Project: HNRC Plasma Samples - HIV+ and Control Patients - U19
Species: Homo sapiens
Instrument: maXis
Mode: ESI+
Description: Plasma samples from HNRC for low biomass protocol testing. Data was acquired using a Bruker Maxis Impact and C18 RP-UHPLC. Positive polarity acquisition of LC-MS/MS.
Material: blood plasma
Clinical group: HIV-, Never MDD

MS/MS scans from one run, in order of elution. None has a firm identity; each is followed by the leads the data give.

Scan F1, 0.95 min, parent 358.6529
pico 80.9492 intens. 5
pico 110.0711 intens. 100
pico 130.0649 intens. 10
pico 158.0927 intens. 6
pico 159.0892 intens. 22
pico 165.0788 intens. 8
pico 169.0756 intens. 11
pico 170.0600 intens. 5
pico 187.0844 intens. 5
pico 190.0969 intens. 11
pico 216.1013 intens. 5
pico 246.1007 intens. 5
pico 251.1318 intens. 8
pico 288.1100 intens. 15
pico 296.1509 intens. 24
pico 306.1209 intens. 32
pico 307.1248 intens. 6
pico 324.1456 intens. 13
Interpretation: Fragments with one fitting formula: 158.0927 C6H12N3O2+, 130.0649 C9H8N+, 110.0711 C5H8N3+. No confident formula. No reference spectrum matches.

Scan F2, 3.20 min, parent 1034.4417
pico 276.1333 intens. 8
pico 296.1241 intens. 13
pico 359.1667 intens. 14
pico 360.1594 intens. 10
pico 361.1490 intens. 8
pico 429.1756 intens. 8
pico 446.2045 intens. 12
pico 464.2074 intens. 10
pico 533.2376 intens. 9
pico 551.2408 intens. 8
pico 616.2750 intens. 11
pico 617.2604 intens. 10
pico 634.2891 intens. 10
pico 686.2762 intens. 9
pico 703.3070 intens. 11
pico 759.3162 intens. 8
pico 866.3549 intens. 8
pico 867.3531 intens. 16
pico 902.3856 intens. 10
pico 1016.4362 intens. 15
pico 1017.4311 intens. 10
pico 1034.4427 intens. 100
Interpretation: Ion formula probably C44H64N11O18+. (p = 0.52).
Fragment ions: 296.1241 C13H18N3O5+ | 1016.4362 C44H62N11O17+ (loss of H2O) | 1034.4427 C44H64N11O18+ precursor

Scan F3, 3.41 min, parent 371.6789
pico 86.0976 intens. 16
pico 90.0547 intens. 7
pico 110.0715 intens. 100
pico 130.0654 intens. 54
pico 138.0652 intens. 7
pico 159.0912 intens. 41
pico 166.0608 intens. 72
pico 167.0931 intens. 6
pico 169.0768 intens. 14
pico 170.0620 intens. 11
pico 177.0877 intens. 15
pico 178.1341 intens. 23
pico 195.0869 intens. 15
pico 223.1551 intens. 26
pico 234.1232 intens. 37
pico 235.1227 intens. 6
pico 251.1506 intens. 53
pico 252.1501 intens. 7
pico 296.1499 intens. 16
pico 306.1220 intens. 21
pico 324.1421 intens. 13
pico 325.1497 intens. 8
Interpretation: Fragments with one fitting formula: 169.0768 C11H9N2+, 159.0912 C10H11N2+, 130.0654 C9H8N+, 110.0715 C5H8N3+, 90.0547 C3H8NO2+. No confident formula. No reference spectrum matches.

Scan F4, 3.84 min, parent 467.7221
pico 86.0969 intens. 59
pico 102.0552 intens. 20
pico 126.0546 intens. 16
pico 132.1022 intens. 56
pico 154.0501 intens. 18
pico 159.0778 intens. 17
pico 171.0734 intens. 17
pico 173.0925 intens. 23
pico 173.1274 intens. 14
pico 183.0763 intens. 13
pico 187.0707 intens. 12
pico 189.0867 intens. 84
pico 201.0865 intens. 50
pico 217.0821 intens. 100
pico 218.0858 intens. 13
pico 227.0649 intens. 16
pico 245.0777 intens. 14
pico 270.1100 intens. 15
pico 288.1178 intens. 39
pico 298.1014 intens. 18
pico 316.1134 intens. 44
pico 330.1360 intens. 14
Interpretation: Fragments with one fitting formula: 173.0925 C7H13N2O3+, 154.0501 C7H8NO3+, 132.1022 C6H14NO2+, 102.0552 C4H8NO2+, 86.0969 C5H12N+. No confident formula. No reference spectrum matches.

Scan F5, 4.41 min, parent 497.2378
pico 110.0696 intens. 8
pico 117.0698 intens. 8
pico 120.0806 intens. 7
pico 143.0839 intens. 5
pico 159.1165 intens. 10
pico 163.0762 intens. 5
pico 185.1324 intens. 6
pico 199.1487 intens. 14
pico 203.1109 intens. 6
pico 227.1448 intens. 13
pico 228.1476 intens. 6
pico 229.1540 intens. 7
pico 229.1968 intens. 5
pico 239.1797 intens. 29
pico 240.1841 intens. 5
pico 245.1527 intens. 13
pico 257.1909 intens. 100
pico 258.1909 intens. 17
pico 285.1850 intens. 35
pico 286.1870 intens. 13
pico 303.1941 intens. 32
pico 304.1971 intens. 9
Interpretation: Likely formula C25H36O10 ([M+H]+, ion C25H37O10+). (p = 0.86).
Fragment ions: 117.0698 C9H9+ | 159.1165 C12H15+ | 163.0762 C10H11O2+ | 185.1324 C14H17+ | 199.1487 C15H19+ | 239.1797 C18H23+ | 245.1527 C16H21O2+ | 257.1909 C18H25O+ | 285.1850 C19H25O2+

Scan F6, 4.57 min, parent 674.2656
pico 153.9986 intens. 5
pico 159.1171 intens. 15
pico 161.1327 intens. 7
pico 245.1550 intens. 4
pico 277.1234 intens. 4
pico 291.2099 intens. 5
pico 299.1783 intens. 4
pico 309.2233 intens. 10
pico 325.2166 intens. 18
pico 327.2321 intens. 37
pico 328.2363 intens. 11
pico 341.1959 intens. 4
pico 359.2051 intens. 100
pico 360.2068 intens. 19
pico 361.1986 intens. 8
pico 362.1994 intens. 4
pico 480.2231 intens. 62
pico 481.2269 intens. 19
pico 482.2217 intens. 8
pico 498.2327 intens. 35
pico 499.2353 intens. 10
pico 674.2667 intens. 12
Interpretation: Neutral losses: C6H8O6 to 498.2327. Fragments with one fitting formula: 161.1327 C12H17+, 159.1171 C12H15+. No confident formula. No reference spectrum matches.

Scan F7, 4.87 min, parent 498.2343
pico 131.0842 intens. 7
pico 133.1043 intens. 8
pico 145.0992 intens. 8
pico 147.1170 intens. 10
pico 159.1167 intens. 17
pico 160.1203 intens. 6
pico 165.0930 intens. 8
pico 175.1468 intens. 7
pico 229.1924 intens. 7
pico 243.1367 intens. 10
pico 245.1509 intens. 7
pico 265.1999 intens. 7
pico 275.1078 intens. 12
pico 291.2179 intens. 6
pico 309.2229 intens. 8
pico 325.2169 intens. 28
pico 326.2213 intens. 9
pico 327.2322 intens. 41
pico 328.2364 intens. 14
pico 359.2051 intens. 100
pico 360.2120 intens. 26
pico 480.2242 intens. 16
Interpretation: Neutral losses: H2O to 480.2242. Fragments with one fitting formula: 159.1167 C12H15+, 147.1170 C11H15+. No confident formula. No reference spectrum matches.

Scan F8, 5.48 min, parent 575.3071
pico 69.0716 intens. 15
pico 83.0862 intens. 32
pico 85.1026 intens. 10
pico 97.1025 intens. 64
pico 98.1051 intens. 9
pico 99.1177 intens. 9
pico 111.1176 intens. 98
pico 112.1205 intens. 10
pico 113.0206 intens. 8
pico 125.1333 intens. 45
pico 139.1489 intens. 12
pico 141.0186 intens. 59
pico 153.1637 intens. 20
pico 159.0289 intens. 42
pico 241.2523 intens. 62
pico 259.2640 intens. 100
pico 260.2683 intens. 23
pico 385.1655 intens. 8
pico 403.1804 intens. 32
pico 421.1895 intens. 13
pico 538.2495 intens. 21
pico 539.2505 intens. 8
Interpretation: Fragments with one fitting formula: 159.0289 C6H7O5+, 153.1637 C11H21+, 141.0186 C6H5O4+, 111.1176 C8H15+, 83.0862 C6H11+. No confident formula. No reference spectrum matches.

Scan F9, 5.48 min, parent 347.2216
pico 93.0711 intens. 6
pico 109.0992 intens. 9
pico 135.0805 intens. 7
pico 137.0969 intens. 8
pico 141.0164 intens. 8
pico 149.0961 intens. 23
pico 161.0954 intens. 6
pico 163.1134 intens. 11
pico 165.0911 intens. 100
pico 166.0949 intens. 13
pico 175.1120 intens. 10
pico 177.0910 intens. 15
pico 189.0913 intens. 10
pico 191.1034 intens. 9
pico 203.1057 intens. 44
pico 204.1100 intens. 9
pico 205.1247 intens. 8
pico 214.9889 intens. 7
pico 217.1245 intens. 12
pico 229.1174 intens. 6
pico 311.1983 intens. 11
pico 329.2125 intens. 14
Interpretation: Fragments with one fitting formula: 149.0961 C10H13O+, 135.0805 C9H11O+. No confident formula. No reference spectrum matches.

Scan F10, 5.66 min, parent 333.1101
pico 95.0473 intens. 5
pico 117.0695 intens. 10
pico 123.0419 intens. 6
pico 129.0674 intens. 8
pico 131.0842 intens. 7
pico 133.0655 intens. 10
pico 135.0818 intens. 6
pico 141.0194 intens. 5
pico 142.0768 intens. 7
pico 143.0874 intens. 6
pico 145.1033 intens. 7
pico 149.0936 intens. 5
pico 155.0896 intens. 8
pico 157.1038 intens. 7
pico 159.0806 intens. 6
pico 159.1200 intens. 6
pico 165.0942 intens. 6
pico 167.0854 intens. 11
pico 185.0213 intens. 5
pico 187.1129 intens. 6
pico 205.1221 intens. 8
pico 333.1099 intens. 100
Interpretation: Ion formula C19H18NaO4+; adduct and structure open. This ion alone may not settle the call.

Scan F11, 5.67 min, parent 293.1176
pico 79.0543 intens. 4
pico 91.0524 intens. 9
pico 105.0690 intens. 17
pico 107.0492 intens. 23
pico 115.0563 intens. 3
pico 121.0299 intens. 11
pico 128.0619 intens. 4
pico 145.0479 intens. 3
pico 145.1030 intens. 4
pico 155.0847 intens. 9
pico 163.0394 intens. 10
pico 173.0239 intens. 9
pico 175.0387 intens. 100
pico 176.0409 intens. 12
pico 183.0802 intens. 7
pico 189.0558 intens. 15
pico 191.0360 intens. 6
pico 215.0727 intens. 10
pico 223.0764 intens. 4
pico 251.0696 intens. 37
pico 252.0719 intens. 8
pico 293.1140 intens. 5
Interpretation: Likely formula C19H16O3 ([M+H]+, ion C19H17O3+). Likely class: Coumarins and derivatives. (p = 0.81).
Fragment ions: 105.0690 C8H9+ (loss of C11H8O3) | 107.0492 C7H7O+ (loss of C12H10O2) | 155.0847 C12H11+ (loss of C7H6O3) | 163.0394 C9H7O3+ (loss of C10H10) | 175.0387 C10H7O3+ (loss of C9H10) | 183.0802 C13H11O+ (loss of C6H6O2) | 251.0696 C16H11O3+ (loss of C3H6) | 293.1140 C19H17O3+ precursor
Candidates, with the chance of each: 2-methyl-4-phenyl-3,4-dihydro-2H-pyrano[3,2-c]chromen-5-one, CC1CC(c2ccccc2)c2c(c3ccccc3oc2=O)O1 as [M+H]+: 19% | S,R-Warfarin alcohol, CC(O)CC(c1ccccc1)c1c(O)c2ccccc2oc1=O as [M+H-H2O]+: 10% | none of these: 71%

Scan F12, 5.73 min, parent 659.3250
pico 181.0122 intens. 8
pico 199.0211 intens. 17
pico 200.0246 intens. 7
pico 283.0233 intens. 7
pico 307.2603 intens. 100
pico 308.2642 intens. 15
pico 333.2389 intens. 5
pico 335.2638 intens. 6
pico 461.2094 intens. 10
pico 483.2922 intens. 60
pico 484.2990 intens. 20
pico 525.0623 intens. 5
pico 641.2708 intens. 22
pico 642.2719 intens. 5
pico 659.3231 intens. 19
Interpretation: Ion formula probably C30H52NaO14+. (p = 0.56).
Fragment ions: 199.0211 C6H8NaO6+ | 307.2603 C18H36NaO2+ | 333.2389 C19H34NaO3+ | 483.2922 C24H44NaO8+ (loss of C6H8O6) | 659.3231 C30H52NaO14+ precursor

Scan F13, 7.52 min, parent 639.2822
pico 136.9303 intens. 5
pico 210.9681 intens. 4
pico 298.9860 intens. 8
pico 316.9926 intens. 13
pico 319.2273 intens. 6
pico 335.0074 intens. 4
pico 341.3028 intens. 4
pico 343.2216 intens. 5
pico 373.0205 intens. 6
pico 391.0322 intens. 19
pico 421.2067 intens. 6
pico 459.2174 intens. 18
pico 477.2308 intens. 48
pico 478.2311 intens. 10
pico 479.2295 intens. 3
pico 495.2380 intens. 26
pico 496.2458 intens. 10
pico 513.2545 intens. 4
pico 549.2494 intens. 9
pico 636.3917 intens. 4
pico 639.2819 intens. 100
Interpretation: Neutral losses: C6H10O5 to 477.2308, C6H12O6 to 459.2174. No confident formula. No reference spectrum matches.

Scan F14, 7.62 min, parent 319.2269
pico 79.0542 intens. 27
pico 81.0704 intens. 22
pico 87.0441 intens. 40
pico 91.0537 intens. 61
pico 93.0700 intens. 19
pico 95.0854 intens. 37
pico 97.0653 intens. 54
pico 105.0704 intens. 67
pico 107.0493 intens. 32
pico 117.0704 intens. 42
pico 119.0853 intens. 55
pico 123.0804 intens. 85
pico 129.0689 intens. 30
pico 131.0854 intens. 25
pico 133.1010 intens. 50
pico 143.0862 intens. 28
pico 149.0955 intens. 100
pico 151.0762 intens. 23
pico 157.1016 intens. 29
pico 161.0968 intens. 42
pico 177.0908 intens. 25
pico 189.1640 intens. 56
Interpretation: Probably FA 20:5;O, C20H30O3, as [M+H]+. (p = 0.79).
Fragment ions: 79.0542 C6H7+ | 81.0704 C6H9+ | 87.0441 C4H7O2+ | 91.0537 C7H7+ | 93.0700 C7H9+ | 95.0854 C7H11+ | 97.0653 C6H9O+ | 105.0704 C8H9+ | 107.0493 C7H7O+ | 117.0704 C9H9+ | 119.0853 C9H11+ | 123.0804 C8H11O+ (loss of C12H20O2) | 131.0854 C10H11+ (loss of C10H20O3) | 133.1010 C10H13+ (loss of C10H18O3) | 143.0862 C11H11+ (loss of C9H20O3) | 149.0955 C10H13O+ (loss of C10H18O2) | 151.0762 C9H11O2+ (loss of C11H20O) | 157.1016 C12H13+ (loss of C8H18O3) | 161.0968 C11H13O+ (loss of C9H18O2) | 177.0908 C11H13O2+ (loss of C9H18O) | 189.1640 C14H21+ (loss of C6H10O3)

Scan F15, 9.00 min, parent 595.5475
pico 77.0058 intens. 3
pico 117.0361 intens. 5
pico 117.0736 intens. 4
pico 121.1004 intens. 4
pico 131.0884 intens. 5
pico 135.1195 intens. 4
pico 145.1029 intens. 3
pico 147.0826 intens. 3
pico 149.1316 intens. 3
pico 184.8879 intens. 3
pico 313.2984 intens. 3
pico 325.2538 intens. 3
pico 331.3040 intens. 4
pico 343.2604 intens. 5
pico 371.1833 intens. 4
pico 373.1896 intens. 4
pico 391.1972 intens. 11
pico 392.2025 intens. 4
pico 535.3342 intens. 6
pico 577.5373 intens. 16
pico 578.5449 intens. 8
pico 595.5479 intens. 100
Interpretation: Neutral losses: H2O to 577.5373. No confident formula. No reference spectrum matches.

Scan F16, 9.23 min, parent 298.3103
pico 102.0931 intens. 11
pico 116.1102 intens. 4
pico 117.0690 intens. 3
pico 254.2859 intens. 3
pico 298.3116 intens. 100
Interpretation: Ion formula C19H40NO+; adduct and structure open.

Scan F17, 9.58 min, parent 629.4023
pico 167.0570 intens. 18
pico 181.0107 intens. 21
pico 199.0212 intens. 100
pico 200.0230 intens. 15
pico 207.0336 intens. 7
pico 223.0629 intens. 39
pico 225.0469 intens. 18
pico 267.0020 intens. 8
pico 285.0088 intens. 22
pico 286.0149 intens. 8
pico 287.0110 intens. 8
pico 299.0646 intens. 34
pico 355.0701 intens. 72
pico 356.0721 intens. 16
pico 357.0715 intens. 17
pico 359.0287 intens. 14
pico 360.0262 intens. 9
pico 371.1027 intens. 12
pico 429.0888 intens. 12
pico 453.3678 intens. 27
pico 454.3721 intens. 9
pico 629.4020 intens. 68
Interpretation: Reads as siloxane background ion. (p = 0.95)

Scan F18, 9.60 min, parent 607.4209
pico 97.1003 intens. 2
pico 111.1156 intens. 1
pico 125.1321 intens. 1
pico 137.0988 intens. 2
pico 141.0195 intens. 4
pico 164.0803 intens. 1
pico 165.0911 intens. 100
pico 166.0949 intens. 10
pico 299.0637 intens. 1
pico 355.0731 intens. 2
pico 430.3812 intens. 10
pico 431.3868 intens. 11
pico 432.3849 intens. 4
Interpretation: Likely formula C35H58O8 ([M+H]+, ion C35H59O8+). Likely class: Prenol lipids. (p = 0.80).
Fragment ions: 165.0911 C10H13O2+ | 430.3812 C29H50O2+• | 431.3868 C29H51O2+ (loss of C6H8O6)
Candidates for C35H58O8 [M+H]+, with the chance of each: Cc1c(C)c2c(c(C)c1OC1OC(C(=O)O)C(O)C(O)C1O)CCC(C)(CCCC(C)CCCC(C)CCCC(C)C)O2 (in silico): 20% | none of these: 80%
